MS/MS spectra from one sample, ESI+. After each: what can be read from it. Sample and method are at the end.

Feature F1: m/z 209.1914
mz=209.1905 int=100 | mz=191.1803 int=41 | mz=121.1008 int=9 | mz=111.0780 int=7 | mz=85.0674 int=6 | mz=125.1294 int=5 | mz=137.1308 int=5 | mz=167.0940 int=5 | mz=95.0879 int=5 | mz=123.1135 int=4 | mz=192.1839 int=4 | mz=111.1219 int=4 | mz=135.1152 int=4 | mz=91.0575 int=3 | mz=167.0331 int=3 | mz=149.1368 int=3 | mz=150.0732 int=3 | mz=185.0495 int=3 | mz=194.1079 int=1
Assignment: Ion formula C14H25O+; adduct and structure open. A better scan would help confirm this. Confidence 0.97. Elutes at 393 s.
Annotated peaks: 121.1008 = C9H13+ (loss of C5H12O) | 191.1803 = C14H23+ (loss of H2O) | 209.1905 = C14H25O+ precursor

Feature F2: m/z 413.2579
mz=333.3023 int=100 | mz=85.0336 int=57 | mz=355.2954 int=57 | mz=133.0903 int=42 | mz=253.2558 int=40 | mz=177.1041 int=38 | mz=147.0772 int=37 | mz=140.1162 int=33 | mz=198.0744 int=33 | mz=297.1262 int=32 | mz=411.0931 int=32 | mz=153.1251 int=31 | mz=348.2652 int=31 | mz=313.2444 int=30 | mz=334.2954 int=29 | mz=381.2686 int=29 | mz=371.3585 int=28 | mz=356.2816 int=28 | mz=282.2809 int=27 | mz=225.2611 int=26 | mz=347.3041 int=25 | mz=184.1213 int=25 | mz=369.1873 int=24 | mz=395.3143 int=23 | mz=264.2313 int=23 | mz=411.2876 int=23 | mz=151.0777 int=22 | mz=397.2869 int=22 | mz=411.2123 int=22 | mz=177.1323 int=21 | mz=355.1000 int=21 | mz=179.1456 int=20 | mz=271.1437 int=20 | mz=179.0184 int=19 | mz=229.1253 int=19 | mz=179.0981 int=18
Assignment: Tentative composition C19H41O7S+. A better scan would help confirm this. Some main peaks are unassigned, so the spectrum may be mixed. Elutes at 388 s.

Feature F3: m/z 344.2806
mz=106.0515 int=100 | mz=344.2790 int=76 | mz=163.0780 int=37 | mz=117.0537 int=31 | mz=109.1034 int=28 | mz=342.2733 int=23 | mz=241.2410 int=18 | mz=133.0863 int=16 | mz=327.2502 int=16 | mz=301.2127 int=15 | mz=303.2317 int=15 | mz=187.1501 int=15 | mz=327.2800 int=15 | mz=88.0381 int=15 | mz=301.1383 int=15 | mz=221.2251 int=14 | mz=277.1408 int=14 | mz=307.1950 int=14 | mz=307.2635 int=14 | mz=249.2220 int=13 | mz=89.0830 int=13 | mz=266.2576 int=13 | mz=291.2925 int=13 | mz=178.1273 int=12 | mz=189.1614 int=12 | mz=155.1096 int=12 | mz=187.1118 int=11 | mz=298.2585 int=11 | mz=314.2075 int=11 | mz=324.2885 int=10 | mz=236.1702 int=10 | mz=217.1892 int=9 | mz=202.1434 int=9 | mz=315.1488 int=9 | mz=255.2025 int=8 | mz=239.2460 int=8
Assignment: Tentative composition C19H38NO4+. Some main peaks are unassigned, so the spectrum may be mixed. Elutes at 392 s.

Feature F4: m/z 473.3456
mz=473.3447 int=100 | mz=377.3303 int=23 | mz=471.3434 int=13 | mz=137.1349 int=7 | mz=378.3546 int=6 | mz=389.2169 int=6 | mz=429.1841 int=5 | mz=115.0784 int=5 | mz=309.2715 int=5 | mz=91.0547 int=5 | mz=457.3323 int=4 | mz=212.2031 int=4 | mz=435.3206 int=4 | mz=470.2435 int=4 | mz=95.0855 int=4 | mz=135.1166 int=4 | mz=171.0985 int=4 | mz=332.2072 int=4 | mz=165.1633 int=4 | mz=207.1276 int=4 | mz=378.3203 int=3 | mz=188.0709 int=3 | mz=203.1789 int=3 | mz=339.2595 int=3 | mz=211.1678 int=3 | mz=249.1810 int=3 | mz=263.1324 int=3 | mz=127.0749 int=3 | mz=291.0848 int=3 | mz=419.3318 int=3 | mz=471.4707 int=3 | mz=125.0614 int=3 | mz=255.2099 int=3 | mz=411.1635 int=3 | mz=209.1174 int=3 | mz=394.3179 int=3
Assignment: Tentative composition C26H49O7+. A better scan would help confirm this. Elutes at 388 s.

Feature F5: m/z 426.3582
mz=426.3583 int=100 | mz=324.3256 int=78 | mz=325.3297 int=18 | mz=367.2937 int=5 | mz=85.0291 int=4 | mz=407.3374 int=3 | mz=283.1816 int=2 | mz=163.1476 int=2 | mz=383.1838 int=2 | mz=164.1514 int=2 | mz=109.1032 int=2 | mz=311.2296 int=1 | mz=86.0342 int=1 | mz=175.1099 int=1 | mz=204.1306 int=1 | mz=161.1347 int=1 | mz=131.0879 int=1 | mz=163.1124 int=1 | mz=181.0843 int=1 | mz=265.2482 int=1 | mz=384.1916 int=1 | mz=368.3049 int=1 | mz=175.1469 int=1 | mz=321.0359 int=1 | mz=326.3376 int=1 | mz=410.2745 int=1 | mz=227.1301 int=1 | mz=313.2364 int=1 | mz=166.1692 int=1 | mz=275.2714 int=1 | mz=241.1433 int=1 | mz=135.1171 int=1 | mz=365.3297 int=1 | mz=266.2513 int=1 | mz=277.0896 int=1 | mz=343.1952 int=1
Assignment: Tentative composition C25H48NO4+. A better scan would help confirm this. Confidence 0.78. Elutes at 389 s.
Annotated peaks: 85.0291 = C4H5O2+ | 324.3256 = C21H42NO+ (loss of C4H6O3) | 426.3583 = C25H48NO4+ precursor

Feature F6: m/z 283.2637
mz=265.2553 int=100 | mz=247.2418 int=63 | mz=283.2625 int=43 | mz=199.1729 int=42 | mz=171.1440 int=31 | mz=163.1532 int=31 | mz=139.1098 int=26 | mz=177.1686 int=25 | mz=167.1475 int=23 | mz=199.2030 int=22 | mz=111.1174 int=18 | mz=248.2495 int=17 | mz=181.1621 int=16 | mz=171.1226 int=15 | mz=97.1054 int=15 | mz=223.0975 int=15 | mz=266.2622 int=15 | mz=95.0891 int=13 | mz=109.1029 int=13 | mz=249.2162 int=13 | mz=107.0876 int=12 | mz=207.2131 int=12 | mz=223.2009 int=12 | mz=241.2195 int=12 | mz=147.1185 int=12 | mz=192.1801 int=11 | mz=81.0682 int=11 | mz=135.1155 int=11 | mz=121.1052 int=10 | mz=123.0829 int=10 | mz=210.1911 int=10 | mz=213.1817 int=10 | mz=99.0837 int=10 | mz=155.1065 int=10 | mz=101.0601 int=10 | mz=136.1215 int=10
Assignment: Ion formula C18H35O2+; adduct and structure open. Some main peaks are unassigned, so the spectrum may be mixed. Elutes at 392 s.

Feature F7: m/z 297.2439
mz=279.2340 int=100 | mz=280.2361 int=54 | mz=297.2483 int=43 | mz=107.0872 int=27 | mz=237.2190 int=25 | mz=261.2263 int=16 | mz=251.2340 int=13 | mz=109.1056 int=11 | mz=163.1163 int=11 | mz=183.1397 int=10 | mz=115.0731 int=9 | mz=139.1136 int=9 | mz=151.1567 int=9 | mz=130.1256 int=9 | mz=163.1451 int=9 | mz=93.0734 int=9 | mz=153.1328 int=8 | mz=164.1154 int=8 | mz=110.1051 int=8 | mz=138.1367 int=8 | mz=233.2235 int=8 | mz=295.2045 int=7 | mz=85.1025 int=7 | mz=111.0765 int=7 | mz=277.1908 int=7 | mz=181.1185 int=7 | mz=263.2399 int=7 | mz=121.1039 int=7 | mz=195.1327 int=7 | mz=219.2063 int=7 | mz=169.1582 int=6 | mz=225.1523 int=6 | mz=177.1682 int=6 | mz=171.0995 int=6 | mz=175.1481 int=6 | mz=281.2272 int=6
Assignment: Tentative composition C18H33O3+. Elutes at 388 s.

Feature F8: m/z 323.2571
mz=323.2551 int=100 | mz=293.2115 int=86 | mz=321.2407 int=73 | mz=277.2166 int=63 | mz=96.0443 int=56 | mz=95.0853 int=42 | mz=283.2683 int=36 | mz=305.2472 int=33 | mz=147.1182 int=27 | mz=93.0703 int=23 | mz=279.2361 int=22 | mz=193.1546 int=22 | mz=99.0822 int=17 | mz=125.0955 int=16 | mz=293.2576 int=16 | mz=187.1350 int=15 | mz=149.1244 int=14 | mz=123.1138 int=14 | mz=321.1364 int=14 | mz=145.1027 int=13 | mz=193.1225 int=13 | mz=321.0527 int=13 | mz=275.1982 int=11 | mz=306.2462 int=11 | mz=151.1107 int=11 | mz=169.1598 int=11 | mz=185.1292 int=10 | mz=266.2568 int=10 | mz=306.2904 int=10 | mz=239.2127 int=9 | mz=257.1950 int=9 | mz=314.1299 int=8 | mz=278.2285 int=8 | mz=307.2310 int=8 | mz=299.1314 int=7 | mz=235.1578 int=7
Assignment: Likely formula C20H34O3 ([M+H]+, ion C20H35O3+). Elutes at 391 s.

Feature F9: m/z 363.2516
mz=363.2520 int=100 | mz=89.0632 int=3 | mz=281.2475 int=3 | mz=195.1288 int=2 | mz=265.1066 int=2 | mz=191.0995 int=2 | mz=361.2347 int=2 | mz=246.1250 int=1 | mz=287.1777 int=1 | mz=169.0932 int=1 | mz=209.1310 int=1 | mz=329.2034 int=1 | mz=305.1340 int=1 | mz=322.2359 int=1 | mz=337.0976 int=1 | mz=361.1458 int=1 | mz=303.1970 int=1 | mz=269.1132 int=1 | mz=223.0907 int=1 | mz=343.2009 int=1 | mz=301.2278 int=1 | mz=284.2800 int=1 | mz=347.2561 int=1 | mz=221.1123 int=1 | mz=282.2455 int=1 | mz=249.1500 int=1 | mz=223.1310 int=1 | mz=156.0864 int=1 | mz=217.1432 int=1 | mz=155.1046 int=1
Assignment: Tentative composition C20H36NaO4+. A better scan would help confirm this. Elutes at 388 s.

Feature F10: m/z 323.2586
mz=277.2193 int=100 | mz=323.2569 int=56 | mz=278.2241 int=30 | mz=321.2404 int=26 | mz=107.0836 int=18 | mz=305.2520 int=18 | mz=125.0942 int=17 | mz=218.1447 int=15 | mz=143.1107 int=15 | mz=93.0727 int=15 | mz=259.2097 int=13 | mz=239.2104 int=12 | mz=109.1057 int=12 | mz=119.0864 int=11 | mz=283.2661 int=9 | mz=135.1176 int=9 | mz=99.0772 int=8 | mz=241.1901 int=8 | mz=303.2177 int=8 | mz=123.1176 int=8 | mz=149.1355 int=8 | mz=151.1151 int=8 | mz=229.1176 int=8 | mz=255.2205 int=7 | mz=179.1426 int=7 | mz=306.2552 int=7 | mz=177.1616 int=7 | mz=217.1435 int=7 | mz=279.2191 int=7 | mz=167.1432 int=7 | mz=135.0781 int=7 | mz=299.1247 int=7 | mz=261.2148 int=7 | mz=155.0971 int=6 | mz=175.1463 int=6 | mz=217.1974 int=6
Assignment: Tentative composition C20H35O3+. Some main peaks are unassigned, so the spectrum may be mixed. Elutes at 389 s.

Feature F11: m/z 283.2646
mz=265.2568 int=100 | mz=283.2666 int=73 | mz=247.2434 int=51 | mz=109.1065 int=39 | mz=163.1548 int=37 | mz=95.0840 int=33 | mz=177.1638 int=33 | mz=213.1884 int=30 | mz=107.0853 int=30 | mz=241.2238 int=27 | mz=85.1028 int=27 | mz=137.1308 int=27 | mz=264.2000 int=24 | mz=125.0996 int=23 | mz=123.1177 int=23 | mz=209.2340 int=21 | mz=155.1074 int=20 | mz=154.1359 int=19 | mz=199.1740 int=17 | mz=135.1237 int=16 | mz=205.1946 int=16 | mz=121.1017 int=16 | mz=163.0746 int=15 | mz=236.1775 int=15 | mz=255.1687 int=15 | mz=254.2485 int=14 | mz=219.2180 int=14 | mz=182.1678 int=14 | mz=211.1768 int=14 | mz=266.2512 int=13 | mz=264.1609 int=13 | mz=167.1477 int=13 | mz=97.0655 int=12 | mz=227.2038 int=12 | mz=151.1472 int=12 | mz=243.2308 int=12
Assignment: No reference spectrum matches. No formula scored well. Mass differences fit 2 H2O to 247.2434, C4H8 to 227.2038. Small ions: 155.1074 C9H15O2+, 123.1177 C9H15+, 97.0655 C6H9O+. Elutes at 389 s.

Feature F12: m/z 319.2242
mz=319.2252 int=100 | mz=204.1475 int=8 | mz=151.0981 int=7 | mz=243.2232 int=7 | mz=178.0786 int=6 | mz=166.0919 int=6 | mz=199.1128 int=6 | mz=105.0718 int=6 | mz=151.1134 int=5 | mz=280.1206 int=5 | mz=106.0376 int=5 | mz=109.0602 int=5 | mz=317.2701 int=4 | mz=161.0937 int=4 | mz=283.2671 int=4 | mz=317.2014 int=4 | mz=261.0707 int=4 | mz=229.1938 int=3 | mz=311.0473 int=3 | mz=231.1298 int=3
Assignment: Tentative composition C20H31O3+. A better scan would help confirm this. Elutes at 392 s.

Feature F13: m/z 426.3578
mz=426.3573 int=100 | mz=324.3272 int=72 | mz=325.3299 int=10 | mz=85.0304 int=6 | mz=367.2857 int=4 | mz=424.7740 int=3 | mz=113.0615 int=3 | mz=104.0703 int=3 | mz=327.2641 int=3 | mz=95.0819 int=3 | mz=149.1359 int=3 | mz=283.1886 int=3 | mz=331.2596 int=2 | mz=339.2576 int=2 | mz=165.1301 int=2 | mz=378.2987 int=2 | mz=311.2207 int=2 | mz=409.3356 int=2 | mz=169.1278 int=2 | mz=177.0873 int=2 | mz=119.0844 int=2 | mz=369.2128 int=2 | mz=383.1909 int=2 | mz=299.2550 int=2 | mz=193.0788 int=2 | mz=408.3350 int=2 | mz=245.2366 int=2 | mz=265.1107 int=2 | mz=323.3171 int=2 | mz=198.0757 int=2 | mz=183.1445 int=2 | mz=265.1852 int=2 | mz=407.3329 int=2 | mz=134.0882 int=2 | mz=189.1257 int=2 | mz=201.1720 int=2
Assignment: Tentative composition C25H48NO4+. A better scan would help confirm this. Confidence 0.79. Elutes at 390 s.
Annotated peaks: 104.0703 = C4H10NO2+ | 324.3272 = C21H42NO+ (loss of C4H6O3) | 367.2857 = C22H39O4+ (loss of C3H9N) | 426.3573 = C25H48NO4+ precursor

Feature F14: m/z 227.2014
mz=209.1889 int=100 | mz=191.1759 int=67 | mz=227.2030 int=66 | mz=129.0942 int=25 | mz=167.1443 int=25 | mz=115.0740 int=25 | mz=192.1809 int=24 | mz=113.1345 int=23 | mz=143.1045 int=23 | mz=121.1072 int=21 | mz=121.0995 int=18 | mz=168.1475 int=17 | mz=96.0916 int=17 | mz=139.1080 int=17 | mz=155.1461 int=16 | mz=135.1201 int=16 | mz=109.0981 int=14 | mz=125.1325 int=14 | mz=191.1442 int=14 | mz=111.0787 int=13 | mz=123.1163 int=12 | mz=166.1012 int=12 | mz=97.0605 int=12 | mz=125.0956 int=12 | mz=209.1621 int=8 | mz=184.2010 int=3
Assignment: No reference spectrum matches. No formula scored well. Small ions: 125.1325 C9H17+, 123.1163 C9H15+. Elutes at 392 s.

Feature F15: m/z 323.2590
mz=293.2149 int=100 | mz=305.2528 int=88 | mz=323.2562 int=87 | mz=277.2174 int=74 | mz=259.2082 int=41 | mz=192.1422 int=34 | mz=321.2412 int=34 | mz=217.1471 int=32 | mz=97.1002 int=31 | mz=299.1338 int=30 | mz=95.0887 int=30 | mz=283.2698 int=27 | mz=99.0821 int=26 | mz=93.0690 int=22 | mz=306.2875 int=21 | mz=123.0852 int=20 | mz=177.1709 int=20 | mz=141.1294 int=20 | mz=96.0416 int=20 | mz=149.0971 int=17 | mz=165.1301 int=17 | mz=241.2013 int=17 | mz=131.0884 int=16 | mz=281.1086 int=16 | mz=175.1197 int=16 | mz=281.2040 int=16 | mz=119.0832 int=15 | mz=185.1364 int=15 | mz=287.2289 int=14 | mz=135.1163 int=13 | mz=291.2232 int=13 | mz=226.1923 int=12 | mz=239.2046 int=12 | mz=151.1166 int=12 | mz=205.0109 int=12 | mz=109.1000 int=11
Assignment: Ion formula C20H35O3+; adduct and structure open. A better scan would help confirm this. Some main peaks are unassigned, so the spectrum may be mixed. Elutes at 394 s.

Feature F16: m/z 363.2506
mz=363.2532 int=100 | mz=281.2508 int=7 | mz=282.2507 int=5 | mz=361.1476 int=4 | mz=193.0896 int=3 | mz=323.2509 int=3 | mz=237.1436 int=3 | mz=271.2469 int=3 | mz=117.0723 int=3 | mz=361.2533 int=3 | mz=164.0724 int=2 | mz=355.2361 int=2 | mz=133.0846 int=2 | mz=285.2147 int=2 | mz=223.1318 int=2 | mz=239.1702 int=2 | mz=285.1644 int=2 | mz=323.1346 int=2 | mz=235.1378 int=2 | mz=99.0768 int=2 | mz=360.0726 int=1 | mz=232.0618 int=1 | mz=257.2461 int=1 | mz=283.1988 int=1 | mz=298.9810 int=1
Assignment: Tentative composition C22H35O4+. A better scan would help confirm this. Elutes at 390 s.

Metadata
Species: Homo sapiens
Acquired on: maXis
Preparation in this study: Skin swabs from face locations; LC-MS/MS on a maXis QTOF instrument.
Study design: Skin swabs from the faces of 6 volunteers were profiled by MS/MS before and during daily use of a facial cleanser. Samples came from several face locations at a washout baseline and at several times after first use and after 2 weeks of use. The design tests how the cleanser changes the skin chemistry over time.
This injection: material: facial skin swab; treatment: no cleanser (washout, water only); time: end of washout, week 4
Title: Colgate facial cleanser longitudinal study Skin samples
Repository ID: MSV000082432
